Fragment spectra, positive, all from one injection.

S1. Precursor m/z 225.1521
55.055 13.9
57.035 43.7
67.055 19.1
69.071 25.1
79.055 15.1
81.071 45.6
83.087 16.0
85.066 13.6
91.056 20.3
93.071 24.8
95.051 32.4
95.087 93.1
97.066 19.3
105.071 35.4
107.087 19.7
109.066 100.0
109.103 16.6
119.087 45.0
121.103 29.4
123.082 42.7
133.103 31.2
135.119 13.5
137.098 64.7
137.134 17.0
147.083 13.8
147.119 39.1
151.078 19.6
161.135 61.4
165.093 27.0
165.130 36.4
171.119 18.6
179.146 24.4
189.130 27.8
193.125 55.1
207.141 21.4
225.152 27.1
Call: Neutral losses: CH4O to 193.125, 2 H2O to 189.130, CH2O2 to 179.146, C2H4O2 to 165.130. No confident formula. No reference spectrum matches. It comes off at 8.4 min.

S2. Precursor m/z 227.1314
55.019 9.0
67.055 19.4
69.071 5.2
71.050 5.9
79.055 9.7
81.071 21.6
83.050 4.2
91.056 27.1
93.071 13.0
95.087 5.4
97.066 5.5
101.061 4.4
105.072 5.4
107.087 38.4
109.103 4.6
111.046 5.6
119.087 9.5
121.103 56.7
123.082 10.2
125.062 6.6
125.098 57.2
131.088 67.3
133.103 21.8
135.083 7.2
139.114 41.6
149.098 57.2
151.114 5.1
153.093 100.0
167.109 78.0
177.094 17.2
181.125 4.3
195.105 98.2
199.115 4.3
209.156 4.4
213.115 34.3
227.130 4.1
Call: Neutral losses: CH4O to 195.105, C2H4O2 to 167.109. No confident formula. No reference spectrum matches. It comes off at 8.5 min.

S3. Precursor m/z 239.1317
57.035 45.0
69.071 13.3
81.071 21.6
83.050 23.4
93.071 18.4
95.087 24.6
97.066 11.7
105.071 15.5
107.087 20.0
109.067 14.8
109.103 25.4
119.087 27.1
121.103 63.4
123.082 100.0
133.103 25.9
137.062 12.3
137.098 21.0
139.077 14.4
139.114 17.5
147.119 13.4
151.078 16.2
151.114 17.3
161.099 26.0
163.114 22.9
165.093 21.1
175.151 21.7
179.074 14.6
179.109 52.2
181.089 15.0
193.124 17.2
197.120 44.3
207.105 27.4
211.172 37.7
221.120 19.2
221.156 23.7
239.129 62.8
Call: Neutral losses: H2O to 221.120, CH4O to 207.105, C2H2O to 197.120. No confident formula. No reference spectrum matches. It comes off at 8.4 min.

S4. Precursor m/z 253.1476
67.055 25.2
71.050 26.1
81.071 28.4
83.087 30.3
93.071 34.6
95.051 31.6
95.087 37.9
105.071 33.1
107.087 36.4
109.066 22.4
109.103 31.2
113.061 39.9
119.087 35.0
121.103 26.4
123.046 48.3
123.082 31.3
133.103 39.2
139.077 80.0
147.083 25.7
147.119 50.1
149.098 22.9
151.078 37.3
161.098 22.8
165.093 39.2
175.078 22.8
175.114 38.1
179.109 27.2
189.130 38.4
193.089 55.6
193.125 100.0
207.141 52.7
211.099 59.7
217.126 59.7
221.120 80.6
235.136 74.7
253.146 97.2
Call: Neutral losses: H2O to 235.136, CH4O to 221.120, 2 H2O to 217.126, C2H4O2 to 193.125. No confident formula. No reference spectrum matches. It comes off at 8.4 min.

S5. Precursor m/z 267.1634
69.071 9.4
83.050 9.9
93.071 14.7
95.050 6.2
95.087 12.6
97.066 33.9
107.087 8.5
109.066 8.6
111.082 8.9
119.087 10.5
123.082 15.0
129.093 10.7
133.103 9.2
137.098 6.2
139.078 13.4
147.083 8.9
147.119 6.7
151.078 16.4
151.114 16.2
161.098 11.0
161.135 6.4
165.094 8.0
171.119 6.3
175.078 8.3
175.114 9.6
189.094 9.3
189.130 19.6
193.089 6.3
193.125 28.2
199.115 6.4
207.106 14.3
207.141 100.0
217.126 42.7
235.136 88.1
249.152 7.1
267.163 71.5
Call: Neutral losses: CH4O to 235.136, C2H4O2 to 207.141. No confident formula. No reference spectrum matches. It comes off at 8.4 min.

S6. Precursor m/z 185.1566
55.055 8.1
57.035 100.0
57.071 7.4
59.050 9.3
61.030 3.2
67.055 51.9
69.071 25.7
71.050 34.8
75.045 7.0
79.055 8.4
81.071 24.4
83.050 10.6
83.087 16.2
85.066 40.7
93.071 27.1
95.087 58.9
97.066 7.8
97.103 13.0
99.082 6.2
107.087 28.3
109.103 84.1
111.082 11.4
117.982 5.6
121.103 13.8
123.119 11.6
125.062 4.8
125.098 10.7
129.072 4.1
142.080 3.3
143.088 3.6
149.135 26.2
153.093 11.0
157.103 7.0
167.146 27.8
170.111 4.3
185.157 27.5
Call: Neutral losses: H2O to 167.146, 2 H2O to 149.135. No confident formula. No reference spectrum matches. It comes off at 8.5 min.

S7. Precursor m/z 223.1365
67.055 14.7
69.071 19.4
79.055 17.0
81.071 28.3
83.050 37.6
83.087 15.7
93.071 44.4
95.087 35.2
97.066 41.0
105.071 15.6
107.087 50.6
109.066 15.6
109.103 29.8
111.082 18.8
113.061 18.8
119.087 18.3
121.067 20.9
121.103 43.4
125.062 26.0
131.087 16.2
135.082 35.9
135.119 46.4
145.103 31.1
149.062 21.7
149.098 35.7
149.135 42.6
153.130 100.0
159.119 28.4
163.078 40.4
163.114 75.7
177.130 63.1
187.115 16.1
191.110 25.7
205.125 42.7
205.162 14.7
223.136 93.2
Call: Neutral losses: H2O to 205.125, CH4O to 191.110, 2 H2O to 187.115, CH2O2 to 177.130. No confident formula. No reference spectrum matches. It comes off at 8.4 min.

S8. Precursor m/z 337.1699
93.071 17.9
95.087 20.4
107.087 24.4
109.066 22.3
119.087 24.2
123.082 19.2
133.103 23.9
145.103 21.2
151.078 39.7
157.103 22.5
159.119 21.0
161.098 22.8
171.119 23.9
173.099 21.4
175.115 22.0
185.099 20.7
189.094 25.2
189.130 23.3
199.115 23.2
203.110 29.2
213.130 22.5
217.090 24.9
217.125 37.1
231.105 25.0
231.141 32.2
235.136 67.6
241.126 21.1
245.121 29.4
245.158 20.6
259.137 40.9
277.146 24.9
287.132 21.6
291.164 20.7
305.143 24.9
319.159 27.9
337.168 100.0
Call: Neutral losses: H2O to 319.159, CH4O to 305.143, CH2O2 to 291.164. No confident formula. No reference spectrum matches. It comes off at 8.4 min.

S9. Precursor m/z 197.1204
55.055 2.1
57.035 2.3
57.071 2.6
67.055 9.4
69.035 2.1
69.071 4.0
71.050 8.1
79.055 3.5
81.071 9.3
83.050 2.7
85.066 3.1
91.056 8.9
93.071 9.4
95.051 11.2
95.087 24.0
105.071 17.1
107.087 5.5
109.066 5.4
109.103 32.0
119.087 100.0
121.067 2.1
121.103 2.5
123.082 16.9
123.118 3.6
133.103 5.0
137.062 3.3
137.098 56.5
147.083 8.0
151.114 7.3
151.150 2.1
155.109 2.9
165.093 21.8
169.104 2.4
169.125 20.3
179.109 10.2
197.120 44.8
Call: Neutral losses: H2O to 179.109, CO to 169.125, CH4O to 165.093, C2H4O2 to 137.098. No confident formula. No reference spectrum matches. It comes off at 8.5 min.

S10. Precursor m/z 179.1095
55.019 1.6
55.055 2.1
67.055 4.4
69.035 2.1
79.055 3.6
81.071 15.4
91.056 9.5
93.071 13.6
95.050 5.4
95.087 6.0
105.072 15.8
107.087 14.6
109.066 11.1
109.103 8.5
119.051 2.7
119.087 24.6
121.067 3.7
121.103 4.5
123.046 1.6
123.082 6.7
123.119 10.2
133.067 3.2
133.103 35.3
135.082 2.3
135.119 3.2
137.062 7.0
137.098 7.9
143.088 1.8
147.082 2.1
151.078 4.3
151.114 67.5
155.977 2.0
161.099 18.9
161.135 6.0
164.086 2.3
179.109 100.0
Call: Neutral losses: H2O to 161.099, CO to 151.114, CH2O2 to 133.103, C2H4O2 to 119.087. No confident formula. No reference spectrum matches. It comes off at 8.5 min.

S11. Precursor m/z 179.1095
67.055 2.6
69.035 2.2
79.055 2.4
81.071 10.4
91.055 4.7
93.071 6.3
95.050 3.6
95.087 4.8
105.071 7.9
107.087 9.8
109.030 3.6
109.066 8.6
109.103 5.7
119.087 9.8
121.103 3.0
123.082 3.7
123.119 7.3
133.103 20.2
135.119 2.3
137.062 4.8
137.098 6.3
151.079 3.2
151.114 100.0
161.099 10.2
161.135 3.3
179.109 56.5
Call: Neutral losses: H2O to 161.099, CO to 151.114, CH2O2 to 133.103. No confident formula. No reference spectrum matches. It comes off at 8.4 min.

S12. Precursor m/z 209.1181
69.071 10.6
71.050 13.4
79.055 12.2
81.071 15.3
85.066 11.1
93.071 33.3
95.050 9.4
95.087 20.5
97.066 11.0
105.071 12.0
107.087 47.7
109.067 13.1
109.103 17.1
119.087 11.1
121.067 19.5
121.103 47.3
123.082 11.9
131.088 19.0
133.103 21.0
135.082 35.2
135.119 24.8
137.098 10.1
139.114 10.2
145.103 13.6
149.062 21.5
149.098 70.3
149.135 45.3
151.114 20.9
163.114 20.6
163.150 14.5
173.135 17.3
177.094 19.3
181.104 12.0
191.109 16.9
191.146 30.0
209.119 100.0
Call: Neutral losses: CH2O2 + H2O to 145.103, C2H2O3 to 135.119. No confident formula. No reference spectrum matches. It comes off at 8.4 min.

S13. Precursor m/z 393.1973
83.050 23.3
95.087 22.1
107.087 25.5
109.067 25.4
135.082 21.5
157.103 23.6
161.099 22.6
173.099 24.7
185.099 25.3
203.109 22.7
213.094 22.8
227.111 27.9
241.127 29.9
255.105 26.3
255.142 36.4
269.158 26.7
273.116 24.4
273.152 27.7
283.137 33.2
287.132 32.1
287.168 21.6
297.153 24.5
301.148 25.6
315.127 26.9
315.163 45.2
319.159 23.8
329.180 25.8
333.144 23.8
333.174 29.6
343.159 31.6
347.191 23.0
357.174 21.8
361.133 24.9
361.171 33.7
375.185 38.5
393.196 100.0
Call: Reads as calcium adduct ion (CaC15H35N3O4S+). Confidence 0.62. It comes off at 8.4 min.

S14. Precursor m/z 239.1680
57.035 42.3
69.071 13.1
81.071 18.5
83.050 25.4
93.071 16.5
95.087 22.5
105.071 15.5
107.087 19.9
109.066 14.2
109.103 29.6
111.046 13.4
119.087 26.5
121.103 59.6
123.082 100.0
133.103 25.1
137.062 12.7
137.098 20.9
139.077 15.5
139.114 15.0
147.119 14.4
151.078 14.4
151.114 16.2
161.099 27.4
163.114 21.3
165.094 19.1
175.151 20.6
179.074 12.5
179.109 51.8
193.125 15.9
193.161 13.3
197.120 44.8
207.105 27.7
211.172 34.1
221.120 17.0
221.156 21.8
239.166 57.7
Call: Neutral losses: H2O to 221.156, CO to 211.172, C3H6 to 197.120, CH2O2 + H2O to 175.151. No confident formula. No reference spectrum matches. It comes off at 8.4 min.

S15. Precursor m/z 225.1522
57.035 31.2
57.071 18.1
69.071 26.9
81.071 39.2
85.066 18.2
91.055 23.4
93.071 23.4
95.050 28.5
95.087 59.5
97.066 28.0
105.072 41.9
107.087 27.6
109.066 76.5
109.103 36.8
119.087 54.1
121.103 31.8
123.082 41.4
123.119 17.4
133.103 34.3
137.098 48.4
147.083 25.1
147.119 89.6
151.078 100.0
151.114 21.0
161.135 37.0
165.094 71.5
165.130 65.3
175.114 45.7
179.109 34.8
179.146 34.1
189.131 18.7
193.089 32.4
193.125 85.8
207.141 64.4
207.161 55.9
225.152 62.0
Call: Neutral losses: H2O to 207.141, CH4O to 193.125, C2H4O2 to 165.130, CH2O2 + H2O to 161.135. No confident formula. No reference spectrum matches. It comes off at 8.5 min.

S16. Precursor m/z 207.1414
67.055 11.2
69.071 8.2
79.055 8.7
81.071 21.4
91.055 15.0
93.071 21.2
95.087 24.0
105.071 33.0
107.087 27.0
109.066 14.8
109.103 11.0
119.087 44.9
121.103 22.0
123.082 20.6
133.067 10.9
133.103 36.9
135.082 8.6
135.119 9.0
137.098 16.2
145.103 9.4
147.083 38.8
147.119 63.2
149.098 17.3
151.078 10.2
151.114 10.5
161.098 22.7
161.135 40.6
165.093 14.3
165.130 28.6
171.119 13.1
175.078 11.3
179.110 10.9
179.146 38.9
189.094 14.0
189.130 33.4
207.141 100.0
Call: Neutral losses: H2O to 189.130, CO to 179.146, C2H2O to 165.130, CH2O2 to 161.135. No confident formula. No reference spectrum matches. It comes off at 8.4 min.

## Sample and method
Source given for the study: environmental samples
Material: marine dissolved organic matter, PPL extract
Method: laboratory 16
Extract: PPL solid-phase extraction
Dataset: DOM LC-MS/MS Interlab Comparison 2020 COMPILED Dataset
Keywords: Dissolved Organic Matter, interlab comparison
